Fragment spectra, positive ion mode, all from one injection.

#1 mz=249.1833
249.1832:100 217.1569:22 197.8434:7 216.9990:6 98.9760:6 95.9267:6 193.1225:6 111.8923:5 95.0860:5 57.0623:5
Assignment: Losses from the precursor: CH4O to 217.1569. Low-mass fragments fit 95.0860 C7H11+. Elutes at 14.1 min.

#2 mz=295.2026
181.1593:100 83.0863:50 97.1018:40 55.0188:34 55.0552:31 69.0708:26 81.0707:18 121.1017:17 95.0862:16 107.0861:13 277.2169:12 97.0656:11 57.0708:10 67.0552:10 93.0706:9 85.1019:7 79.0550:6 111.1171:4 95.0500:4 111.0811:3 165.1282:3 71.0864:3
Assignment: Ion formula probably C16H27N2O3+. Another ion of the same compound would help confirm this. Elutes at 14.4 min.
Peaks: 181.1593 C12H21O+; 121.1017 C9H13+; 107.0861 C8H11+; 97.1018 C7H13+; 97.0656 C6H9O+; 95.0862 C7H11+; 93.0706 C7H9+; 85.1019 C6H13+; 83.0863 C6H11+; 81.0707 C6H9+; 79.0550 C6H7+; 69.0708 C5H9+; 67.0552 C5H7+; 57.0708 C4H9+; 55.0552 C4H7+; 55.0188 C3H3O+

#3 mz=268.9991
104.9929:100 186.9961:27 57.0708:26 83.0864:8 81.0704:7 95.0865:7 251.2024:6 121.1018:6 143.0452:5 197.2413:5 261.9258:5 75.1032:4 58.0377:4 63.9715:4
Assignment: Probably not a sample metabolite as such: salt cluster ion, C6H9O6Na4+. Elutes at 14.4 min.

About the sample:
Species: Pseudomonas fluorescens
MS platform: Q Exactive
Preparation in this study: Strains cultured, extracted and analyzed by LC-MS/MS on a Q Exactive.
Sample metadata: strain: FW300-N2E3
Title: Tiny Earth JGI strains Batch 1
MassIVE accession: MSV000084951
